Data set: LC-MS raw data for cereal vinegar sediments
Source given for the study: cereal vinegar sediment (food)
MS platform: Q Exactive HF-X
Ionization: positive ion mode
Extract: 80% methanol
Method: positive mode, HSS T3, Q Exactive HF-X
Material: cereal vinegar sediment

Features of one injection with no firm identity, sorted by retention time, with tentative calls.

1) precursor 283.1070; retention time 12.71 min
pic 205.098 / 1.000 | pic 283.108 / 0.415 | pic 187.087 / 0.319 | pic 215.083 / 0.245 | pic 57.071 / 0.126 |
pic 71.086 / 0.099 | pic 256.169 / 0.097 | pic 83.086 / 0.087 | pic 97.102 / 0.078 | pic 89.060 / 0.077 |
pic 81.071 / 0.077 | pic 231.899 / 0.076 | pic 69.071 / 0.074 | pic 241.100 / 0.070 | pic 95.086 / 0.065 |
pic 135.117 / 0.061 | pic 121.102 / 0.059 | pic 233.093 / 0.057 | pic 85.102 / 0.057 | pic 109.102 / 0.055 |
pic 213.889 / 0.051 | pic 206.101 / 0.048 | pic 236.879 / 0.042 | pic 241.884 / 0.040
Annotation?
Tentative composition C16H15N2O3+. The call may need more than this one scan.

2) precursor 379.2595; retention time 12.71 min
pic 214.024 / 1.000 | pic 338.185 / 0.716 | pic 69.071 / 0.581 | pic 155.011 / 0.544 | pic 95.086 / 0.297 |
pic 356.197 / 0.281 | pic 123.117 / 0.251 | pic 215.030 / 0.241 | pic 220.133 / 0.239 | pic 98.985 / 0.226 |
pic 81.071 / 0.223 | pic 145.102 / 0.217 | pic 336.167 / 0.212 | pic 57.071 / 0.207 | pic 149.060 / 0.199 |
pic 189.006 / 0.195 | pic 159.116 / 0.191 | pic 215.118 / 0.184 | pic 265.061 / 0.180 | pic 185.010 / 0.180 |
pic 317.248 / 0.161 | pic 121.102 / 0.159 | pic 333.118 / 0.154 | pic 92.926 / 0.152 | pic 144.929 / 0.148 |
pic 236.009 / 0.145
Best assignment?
Low-mass fragments fit 145.102 C11H13+, 123.117 C9H15+, 121.102 C9H13+, 95.086 C7H11+, 81.071 C6H9+, 69.071 C5H9+, 57.071 C4H9+.

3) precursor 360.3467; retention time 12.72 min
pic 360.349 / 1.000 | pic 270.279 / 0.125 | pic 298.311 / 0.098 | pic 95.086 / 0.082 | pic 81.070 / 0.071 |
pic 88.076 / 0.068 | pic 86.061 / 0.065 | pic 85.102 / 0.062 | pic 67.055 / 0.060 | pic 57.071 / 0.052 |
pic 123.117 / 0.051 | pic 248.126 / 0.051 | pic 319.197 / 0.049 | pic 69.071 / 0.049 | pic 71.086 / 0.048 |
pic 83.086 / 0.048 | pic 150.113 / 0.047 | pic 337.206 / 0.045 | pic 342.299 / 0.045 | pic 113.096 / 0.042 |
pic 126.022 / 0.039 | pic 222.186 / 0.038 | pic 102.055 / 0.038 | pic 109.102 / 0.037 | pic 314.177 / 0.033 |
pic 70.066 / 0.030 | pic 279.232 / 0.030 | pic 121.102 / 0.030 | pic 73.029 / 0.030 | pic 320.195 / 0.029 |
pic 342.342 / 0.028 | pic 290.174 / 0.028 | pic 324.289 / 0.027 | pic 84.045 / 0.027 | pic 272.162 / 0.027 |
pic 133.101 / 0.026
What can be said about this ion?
Low-mass fragments fit 150.113 C6H16NO3+, 123.117 C9H15+, 121.102 C9H13+, 113.096 C7H13O+, 109.102 C8H13+, 102.055 C4H8NO2+, 95.086 C7H11+, 88.076 C4H10NO+, 86.061 C4H8NO+, 85.102 C6H13+, 84.045 C4H6NO+, 83.086 C6H11+, 81.070 C6H9+, 73.029 C3H5O2+, 71.086 C5H11+, 70.066 C4H8N+, 69.071 C5H9+, 67.055 C5H7+.
